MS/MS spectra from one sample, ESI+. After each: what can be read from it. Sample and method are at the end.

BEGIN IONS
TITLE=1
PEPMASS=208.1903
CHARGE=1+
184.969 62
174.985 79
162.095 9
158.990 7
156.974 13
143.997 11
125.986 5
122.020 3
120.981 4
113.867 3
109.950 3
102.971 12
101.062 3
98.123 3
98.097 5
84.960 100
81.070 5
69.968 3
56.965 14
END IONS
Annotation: Reads as inorganic or metal-containing ion. (p = 0.80). It comes off at 221 s.

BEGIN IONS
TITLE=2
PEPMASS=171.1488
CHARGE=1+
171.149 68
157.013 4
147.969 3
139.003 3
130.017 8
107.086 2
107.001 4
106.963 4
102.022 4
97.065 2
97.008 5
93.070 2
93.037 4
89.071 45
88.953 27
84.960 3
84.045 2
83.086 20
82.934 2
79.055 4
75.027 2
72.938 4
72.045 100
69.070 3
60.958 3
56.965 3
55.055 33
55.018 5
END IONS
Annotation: Ion C9H19N2O+, likely [M+H]+ of C9H18N2O; structure open. (p = 0.86). It comes off at 222 s.
Assigned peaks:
171.149: precursor
89.071: C3H9N2O+ (loss of C6H10)
83.086: C6H11+ (loss of C3H8N2O)
79.055: C6H7+ (loss of C3H12N2O)
72.045: C3H6NO+ (loss of C6H13N)
55.055: C4H7+
55.018: C3H3O+
Chance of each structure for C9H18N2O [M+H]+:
0.37 3-Cyclohexyl-1,1-dimethylurea, CN(C)C(=O)NC1CCCCC1
0.63 other

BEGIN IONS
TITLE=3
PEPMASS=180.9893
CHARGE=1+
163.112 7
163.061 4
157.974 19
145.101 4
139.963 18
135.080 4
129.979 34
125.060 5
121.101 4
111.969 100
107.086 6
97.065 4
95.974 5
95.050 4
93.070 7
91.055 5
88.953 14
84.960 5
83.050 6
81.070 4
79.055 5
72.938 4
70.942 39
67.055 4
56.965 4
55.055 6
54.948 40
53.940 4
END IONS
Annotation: Unassigned. It comes off at 222 s.

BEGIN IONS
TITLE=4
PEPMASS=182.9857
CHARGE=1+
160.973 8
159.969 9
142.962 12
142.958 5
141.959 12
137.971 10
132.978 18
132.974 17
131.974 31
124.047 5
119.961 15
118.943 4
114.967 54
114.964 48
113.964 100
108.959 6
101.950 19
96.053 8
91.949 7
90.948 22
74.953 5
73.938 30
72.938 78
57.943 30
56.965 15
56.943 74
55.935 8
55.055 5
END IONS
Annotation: Reads as inorganic or metal-containing ion. (p = 0.80). It comes off at 222 s.

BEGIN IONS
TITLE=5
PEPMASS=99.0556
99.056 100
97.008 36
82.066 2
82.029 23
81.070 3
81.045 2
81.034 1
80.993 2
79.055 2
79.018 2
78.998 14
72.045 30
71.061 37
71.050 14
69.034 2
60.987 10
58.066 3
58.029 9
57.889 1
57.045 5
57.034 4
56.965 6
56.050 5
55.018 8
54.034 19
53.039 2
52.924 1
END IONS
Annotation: Ion C4H7N2O+, likely [M+H]+ of C4H6N2O; structure open. (p = 0.89). It comes off at 223 s.
Assigned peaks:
99.056: precursor
82.029: C4H4NO+ (loss of NH3)
81.045: C4H5N2+ (loss of H2O)
72.045: C3H6NO+ (loss of HCN)
71.061: C3H7N2+ (loss of CO)
58.029: C2H4NO+ (loss of C2H3N)
57.045: C2H5N2+ (loss of C2H2O)
57.034: C3H5O+ (loss of CH2N2)
56.050: C3H6N+ (loss of HNCO)
55.018: C3H3O+ (loss of CH4N2)
54.034: C3H4N+ (loss of CH3NO)
Chance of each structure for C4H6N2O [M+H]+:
0.06 4H-1,4-oxazin-3-amine, NC1=COC=CN1
0.06 3-Amino-5-methylisoxazole, Cc1cc(N)no1
0.88 other

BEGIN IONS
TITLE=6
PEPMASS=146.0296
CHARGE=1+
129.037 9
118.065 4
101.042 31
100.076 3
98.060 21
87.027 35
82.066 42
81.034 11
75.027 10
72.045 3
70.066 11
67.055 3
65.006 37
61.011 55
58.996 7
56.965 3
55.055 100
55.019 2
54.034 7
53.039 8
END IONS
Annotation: Low-mass fragments fit 55.055 C4H7+, 54.034 C3H4N+, 53.039 C4H5+. It comes off at 223 s.

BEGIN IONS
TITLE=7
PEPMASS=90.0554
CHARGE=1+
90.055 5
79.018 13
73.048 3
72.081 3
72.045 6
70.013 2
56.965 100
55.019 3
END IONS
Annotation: Ion formula probably C3H8NO2+. Much of the strong signal is not assigned to this ion. It comes off at 223 s.

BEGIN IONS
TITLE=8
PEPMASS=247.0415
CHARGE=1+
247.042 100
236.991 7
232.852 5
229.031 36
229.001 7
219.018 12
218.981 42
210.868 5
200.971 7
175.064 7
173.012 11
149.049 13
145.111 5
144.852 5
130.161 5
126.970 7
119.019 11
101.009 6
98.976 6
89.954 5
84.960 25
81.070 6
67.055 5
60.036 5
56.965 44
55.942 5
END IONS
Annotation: The ion is C7H12NaO8+. This scan alone may not settle the call. Much of the strong signal is not assigned to this ion. It comes off at 225 s.

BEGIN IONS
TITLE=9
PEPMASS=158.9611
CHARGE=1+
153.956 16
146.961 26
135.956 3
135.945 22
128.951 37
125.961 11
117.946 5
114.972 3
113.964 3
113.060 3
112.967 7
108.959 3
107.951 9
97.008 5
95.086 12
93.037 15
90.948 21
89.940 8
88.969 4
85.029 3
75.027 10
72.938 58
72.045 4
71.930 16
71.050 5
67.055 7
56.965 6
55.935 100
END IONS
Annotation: Reads as inorganic or metal-containing ion. (p = 0.80). It comes off at 225 s.

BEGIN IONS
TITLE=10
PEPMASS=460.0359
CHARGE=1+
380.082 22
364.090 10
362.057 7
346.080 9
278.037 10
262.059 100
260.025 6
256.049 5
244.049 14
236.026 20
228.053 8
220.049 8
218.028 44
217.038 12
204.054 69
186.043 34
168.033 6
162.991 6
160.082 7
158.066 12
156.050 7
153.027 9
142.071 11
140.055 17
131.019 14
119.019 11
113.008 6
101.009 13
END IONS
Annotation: Likely Glucoraphanin, C[S+]([O-])CCCCC(=NOS(=O)(=O)O)SC1OC(CO)C(O)C(O)C1O or a close isomer (C12H23NO10S3, [M+Na]+). (p = 0.75). It comes off at 225 s.
Assigned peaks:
380.082: C12H23NNaO7S2+ (loss of SO3)
346.080: C10H20NO10S+
278.037: C6H16NO7S2+
262.059: C6H16NO8S+
260.025: C6H14NO6S2+
256.049: C7H14NO7S+
244.049: C6H14NO7S+
228.053: C6H14NO6S+
217.038: C5H13O7S+
186.043: C4H12NO5S+
168.033: C4H10NO4S+
156.050: C3H10NO6+
140.055: C3H10NO5+
113.008: CH5O6+
Chance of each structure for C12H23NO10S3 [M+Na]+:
0.39 Glucoraphanin, C[S+]([O-])CCCCC(=NOS(=O)(=O)O)SC1OC(CO)C(O)C(O)C1O
0.61 other

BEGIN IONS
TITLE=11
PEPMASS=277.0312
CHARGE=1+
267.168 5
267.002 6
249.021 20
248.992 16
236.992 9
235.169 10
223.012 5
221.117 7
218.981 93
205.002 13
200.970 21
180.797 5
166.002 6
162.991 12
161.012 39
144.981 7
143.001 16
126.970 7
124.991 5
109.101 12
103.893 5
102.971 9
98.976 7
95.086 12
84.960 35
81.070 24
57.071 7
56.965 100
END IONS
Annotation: Low-mass fragments fit 57.071 C4H9+. It comes off at 226 s.

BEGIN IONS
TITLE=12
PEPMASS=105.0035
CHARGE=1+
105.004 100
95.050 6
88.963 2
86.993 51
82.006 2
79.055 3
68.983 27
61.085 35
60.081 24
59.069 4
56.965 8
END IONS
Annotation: Mass differences fit H2O to 86.993, 2 H2O to 68.983. It comes off at 226 s.

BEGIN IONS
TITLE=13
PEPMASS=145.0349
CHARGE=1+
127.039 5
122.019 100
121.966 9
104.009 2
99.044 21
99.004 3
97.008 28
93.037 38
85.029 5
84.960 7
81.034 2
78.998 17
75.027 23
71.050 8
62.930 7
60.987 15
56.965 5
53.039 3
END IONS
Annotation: No confident match or formula. It comes off at 226 s.

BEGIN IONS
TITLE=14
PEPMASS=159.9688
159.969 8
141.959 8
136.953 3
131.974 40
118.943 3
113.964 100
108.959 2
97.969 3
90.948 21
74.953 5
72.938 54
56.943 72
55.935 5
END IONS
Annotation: Reads as inorganic or metal-containing ion. (p = 0.80). It comes off at 227 s.

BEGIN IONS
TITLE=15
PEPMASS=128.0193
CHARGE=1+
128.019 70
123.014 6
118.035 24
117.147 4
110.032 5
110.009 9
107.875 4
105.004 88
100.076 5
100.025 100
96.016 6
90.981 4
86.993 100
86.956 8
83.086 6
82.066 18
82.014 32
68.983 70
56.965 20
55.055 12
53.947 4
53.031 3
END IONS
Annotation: Probably not a sample metabolite as such: magnesium adduct ion, MgC3H6NO3+. (p = 0.87). It comes off at 230 s.

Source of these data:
Sample origin: Arabidopsis thaliana
Mass spectrometer: Q Exactive
Setting: far-red enriched light
Treatment: wounding
Time: 0 h after wounding
Material: leaves
Extract: methanol-water (1:1)
Genotype: sulfotransferase 2a mutant
Method: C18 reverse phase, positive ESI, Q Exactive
Title: Athaliana WT mutant 0-6h positive mode
MassIVE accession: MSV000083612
